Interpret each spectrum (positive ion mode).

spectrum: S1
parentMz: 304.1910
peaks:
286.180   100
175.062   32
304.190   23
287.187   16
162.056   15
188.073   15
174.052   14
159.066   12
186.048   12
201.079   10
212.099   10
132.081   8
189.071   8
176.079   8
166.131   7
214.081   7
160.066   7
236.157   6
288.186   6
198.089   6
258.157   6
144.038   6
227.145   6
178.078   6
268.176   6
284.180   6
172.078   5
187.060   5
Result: Ion formula probably C18H26NO3+. Observed at 3.8 min.
Peaks: 304.190: C18H26NO3+ (precursor); 286.180: C18H24NO2+ (H2O lost); 227.145: C16H19O+ (C2H7NO2 lost); 162.056: C9H8NO2+; 132.081: C9H10N+

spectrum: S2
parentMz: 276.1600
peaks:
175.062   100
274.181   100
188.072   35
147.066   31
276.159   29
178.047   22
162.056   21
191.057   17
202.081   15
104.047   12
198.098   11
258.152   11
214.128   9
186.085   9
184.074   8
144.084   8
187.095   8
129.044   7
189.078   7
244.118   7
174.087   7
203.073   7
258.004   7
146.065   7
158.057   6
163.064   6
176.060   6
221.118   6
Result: Ion C16H22NO3+, likely [M+H]+ of C16H21NO3; structure open. Observed at 3.8 min.
Peaks: 276.159: C16H22NO3+ (precursor); 221.118: C13H17O3+ (C3H5N lost); 203.073: C12H11O3+ (C4H11N lost); 188.072: C11H10NO2+ (C5H12O lost); 162.056: C9H8NO2+
Possible structures for C16H21NO3 [M+H]+ (probability): 3-hydroxy-2-(7-hydroxyheptyl)-1H-quinolin-4-one, OCCCCCCCc1nc2ccccc2c(O)c1O (in silico), p=11%; 3-hydroxy-2-(1-hydroxyheptyl)-1H-quinolin-4-one, CCCCCCC(O)c1[nH]c2ccccc2c(=O)c1O, p=7%; 2-heptyl-3,8-dihydroxy-1H-quinolin-4-one, CCCCCCCc1nc2c(O)cccc2c(O)c1O (in silico), p=3%; not listed, p=79%

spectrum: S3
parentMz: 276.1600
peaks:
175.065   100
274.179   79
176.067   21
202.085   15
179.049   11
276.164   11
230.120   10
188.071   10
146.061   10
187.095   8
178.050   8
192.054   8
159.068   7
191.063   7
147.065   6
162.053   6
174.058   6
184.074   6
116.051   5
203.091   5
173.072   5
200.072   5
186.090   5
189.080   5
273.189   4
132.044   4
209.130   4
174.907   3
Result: Ion C16H22NO3+, likely [M+H]+ of C16H21NO3; structure open. Some main peaks are unassigned, so the spectrum may be mixed. Observed at 3.9 min.

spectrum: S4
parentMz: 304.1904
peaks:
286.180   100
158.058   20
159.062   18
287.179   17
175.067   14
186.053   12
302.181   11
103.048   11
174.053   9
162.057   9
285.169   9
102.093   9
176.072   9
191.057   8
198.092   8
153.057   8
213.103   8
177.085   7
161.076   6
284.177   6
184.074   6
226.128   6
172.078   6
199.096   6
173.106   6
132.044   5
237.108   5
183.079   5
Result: Ion formula probably C18H26NO3+. Observed at 3.9 min.

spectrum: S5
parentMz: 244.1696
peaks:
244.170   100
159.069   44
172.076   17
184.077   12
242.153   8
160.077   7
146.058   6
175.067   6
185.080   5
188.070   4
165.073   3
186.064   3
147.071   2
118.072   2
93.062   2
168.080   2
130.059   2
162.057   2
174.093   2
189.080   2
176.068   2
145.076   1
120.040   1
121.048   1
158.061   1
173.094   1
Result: Likely HHQ, CCCCCCCc1cc(=O)c2ccccc2[nH]1 (C16H21NO, [M+H]+). Observed at 3.9 min.
Peaks: 244.170: C16H22NO+ (precursor); 172.076: C11H10NO+ (piece *CCc1cc(=O)c2ccccc2[nH]1); 160.077: C10H10NO+ (piece *Cc1cc(=O)c2ccccc2[nH]1)
Possible structures for C16H21NO [M+H]+ (probability): HHQ, CCCCCCCc1cc(=O)c2ccccc2[nH]1, p=83%; not listed, p=17%

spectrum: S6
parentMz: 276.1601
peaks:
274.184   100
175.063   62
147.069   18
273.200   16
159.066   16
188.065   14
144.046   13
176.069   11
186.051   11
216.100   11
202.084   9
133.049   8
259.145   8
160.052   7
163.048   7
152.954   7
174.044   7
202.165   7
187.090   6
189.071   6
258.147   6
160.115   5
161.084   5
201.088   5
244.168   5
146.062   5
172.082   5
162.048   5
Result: Ion C16H22NO3+, likely [M+H]+ of C16H21NO3; structure open. Some main peaks are unassigned, so the spectrum may be mixed. Observed at 3.9 min.

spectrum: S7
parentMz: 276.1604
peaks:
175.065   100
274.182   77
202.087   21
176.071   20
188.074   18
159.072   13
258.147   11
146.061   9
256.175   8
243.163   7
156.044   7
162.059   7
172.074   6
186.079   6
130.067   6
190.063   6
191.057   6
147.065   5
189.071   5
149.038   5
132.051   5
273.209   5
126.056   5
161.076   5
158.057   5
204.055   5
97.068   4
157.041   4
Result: Ion C16H22NO3+, likely [M+H]+ of C16H21NO3; structure open. Observed at 3.9 min.
Peaks: 258.147: C16H20NO2+ (H2O lost); 202.087: C12H12NO2+ (C4H10O lost); 176.071: C10H10NO2+; 172.074: C11H10NO+; 146.061: C9H8NO+; 130.067: C9H8N+; 126.056: C6H8NO2+
Possible structures for C16H21NO3 [M+H]+ (probability): 3-hydroxy-2-(7-hydroxyheptyl)-1H-quinolin-4-one, OCCCCCCCc1nc2ccccc2c(O)c1O (in silico), p=11%; not listed, p=89%

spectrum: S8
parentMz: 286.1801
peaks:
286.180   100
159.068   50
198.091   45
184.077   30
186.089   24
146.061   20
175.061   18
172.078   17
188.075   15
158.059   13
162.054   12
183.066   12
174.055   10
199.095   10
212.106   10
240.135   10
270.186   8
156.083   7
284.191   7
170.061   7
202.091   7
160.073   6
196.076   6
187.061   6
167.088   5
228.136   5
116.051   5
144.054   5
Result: Tentatively 1-hydroxy-2-(non-1-en-1-yl)quinolin-4-one, CCCCCCCC=Cc1cc(=O)c2ccccc2n1O (C18H23NO2, [M+H]+). Class: Quinolines and derivatives. Observed at 4.0 min.
Peaks: 286.180: C18H24NO2+ (precursor); 228.136: C15H18NO+ (C3H6O lost); 212.106: C14H14NO+ (C4H10O lost); 198.091: C13H12NO+ (C5H12O lost); 186.089: C12H12NO+; 184.077: C12H10NO+; 174.055: C10H8NO2+; 172.078: C11H10NO+; 170.061: C11H8NO+; 162.054: C9H8NO2+; 158.059: C10H8NO+; 156.083: C11H10N+; 146.061: C9H8NO+
Possible structures for C18H23NO2 [M+H]+ (probability): 1-hydroxy-2-(non-1-en-1-yl)quinolin-4-one, CCCCCCCC=Cc1cc(=O)c2ccccc2n1O, p=55%; CCCCCC=CCc1c(C)c(O)c2ccccc2[n+]1[O-], p=17%; not listed, p=28%

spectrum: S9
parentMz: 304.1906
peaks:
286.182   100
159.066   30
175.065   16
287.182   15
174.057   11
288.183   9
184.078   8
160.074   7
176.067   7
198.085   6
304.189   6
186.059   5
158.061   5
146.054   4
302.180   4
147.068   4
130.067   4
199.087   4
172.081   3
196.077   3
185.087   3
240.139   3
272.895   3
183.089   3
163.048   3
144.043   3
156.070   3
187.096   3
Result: Ion formula probably C18H26NO3+. Observed at 4.0 min.
Peaks: 304.189: C18H26NO3+ (precursor); 286.182: C18H24NO2+ (H2O lost); 160.074: C10H10NO+; 158.061: C10H8NO+; 130.067: C9H8N+

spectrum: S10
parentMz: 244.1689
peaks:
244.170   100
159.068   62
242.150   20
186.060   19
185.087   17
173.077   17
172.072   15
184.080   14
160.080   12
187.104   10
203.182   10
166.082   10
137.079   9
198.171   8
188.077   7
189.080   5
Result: Ion formula probably C16H22NO+. A better scan would help confirm this. Observed at 4.0 min.

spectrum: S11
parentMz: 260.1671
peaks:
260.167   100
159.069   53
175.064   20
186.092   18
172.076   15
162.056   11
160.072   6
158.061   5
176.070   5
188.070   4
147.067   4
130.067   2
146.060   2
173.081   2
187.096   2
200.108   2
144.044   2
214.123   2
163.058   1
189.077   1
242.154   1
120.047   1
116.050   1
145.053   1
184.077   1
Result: Reads as calcium adduct ion (CaC15H26N+). Observed at 4.1 min.

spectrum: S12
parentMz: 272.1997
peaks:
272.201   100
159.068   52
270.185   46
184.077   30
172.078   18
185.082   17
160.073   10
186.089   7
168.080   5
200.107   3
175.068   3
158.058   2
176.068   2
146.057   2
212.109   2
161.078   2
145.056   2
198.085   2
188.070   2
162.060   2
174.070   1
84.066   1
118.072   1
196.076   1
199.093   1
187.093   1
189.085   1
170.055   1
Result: Tentatively 2-Nonylquinolin-4(1h)-One, CCCCCCCCCc1cc(=O)c2ccccc2[nH]1 (C18H25NO, [M+H]+). Observed at 4.1 min.

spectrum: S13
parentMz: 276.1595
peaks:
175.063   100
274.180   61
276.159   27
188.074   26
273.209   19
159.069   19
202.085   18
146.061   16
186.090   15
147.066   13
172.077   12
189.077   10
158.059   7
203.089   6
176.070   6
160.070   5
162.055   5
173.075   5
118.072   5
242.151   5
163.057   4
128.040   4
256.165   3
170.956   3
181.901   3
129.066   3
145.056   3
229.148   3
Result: Ion C16H22NO3+, likely [M+H]+ of C16H21NO3; structure open. Class: Quinolines and derivatives. Observed at 4.1 min.
Peaks: 276.159: C16H22NO3+ (precursor); 202.085: C12H12NO2+ (C4H10O lost); 186.090: C12H12NO+ (C4H10O2 lost); 176.070: C10H10NO2+; 172.077: C11H10NO+; 162.055: C9H8NO2+; 158.059: C10H8NO+; 146.061: C9H8NO+
Possible structures (probability): 2-heptyl-1,3-dihydroxyquinolin-4-one, CCCCCCCc1c(O)c(=O)c2ccccc2n1O as [M+H]+, p=14%; 1-hydroxy-2-(7-hydroxyheptyl)quinolin-1-ium-4-ol, OCCCCCCCc1cc(O)c2ccccc2[n+]1O as [M+H]+, p=11%; 3-hydroxy-2-(7-hydroxyheptyl)-1H-quinolin-4-one, OCCCCCCCc1nc2ccccc2c(O)c1O as [M+H]+ (in silico), p=11%; not listed, p=64%

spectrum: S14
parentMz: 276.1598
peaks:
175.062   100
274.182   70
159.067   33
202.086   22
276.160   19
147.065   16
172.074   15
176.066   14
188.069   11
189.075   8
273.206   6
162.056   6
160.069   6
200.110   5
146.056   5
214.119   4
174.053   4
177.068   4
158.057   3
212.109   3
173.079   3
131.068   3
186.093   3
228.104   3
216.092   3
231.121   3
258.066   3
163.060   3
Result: Ion C16H22NO3+, likely [M+H]+ of C16H21NO3; structure open. Class: Quinolines and derivatives. Observed at 4.2 min.
Peaks: 276.160: C16H22NO3+ (precursor); 202.086: C12H12NO2+ (C4H10O lost); 188.069: C11H10NO2+ (C5H12O lost); 174.053: C10H8NO2+; 172.074: C11H10NO+; 162.056: C9H8NO2+
Possible structures (probability): 2-heptyl-1,3-dihydroxyquinolin-4-one, CCCCCCCc1c(O)c(=O)c2ccccc2n1O as [M+H]+, p=14%; 1-hydroxy-2-(7-hydroxyheptyl)quinolin-1-ium-4-ol, OCCCCCCCc1cc(O)c2ccccc2[n+]1O as [M+H]+, p=11%; 3-hydroxy-2-(7-hydroxyheptyl)-1H-quinolin-4-one, OCCCCCCCc1nc2ccccc2c(O)c1O as [M+H]+ (in silico), p=11%; not listed, p=64%

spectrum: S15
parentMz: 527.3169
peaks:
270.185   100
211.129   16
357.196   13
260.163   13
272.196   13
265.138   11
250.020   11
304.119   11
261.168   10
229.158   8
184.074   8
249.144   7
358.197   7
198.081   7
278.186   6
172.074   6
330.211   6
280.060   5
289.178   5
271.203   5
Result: Tentatively Rha-C10-C10, CCCCCCCC(CC(=O)O)OC(=O)CC(CCCCCCC)OC1OC(C)C(O)C(O)C1O or a related isomer (C26H48O9, [M+Na]+). A better scan would help confirm this. Observed at 4.2 min.
Peaks: 265.138: C13H22NaO4+; 261.168: C13H25O5+; 249.144: C13H22NaO3+; 211.129: C10H20NaO3+
Possible structures for C26H48O9 [M+Na]+ (probability): Rha-C10-C10, CCCCCCCC(CC(=O)O)OC(=O)CC(CCCCCCC)OC1OC(C)C(O)C(O)C1O, p=53%; not listed, p=47%

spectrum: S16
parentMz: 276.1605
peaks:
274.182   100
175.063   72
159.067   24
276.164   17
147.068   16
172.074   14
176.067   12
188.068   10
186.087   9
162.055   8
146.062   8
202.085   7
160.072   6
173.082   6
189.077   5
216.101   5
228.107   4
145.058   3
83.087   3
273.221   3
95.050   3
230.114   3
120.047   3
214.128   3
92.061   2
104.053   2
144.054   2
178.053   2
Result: Ion C16H22NO3+, likely [M+H]+ of C16H21NO3; structure open. Class: Quinolines and derivatives. A better scan would help confirm this. Observed at 4.2 min.
Peaks: 216.101: C13H14NO2+ (C3H8O lost); 202.085: C12H12NO2+ (C4H10O lost); 172.074: C11H10NO+; 162.055: C9H8NO2+
Possible structures (probability): 2-heptyl-1,3-dihydroxyquinolin-4-one, CCCCCCCc1c(O)c(=O)c2ccccc2n1O as [M+H]+, p=13%; 1-hydroxy-2-(7-hydroxyheptyl)quinolin-1-ium-4-ol, OCCCCCCCc1cc(O)c2ccccc2[n+]1O as [M+H]+, p=10%; 3-hydroxy-2-(7-hydroxyheptyl)-1H-quinolin-4-one, OCCCCCCCc1nc2ccccc2c(O)c1O as [M+H]+ (in silico), p=9%; not listed, p=68%

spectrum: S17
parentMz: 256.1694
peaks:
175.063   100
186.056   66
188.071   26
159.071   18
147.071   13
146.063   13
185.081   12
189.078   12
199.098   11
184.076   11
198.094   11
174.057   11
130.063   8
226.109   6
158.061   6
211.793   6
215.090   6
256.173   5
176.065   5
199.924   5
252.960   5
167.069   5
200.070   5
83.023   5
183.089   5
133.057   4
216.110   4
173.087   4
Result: Ion formula probably C17H22NO+. May be an in-source fragment. Some main peaks are unassigned, so the spectrum may be mixed. Observed at 4.2 min.

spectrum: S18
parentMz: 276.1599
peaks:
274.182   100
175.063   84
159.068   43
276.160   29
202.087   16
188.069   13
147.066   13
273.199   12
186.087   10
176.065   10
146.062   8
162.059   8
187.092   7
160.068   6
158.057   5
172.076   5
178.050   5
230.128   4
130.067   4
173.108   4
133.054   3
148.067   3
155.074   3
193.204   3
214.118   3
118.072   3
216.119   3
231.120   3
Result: Ion C16H22NO3+, likely [M+H]+ of C16H21NO3; structure open. Class: Quinolines and derivatives. Observed at 4.2 min.
Peaks: 276.160: C16H22NO3+ (precursor); 202.087: C12H12NO2+ (C4H10O lost); 188.069: C11H10NO2+ (C5H12O lost); 178.050: C9H8NO3+ (C7H14 lost); 172.076: C11H10NO+; 146.062: C9H8NO+
Possible structures (probability): 2-heptyl-1,3-dihydroxyquinolin-4-one, CCCCCCCc1c(O)c(=O)c2ccccc2n1O as [M+H]+, p=14%; 1-hydroxy-2-(7-hydroxyheptyl)quinolin-1-ium-4-ol, OCCCCCCCc1cc(O)c2ccccc2[n+]1O as [M+H]+, p=11%; 3-hydroxy-2-(7-hydroxyheptyl)-1H-quinolin-4-one, OCCCCCCCc1nc2ccccc2c(O)c1O as [M+H]+ (in silico), p=11%; not listed, p=64%

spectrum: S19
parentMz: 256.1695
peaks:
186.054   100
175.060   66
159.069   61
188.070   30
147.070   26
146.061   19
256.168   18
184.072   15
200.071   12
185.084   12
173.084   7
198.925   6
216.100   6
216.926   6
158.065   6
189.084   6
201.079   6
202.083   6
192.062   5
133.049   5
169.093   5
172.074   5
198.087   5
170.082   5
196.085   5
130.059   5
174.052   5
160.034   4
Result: Reads as calcium adduct ion (CaC13H28O2+). May be an in-source fragment. Observed at 4.2 min.

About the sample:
Sample origin: Pseudomonas aeruginosa
Mass spectrometer: microTOF LC
Genotype: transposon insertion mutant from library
Strain: PA14
Extract: ethyl acetate/methanol
Data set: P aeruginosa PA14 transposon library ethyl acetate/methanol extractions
Keywords: proteomics
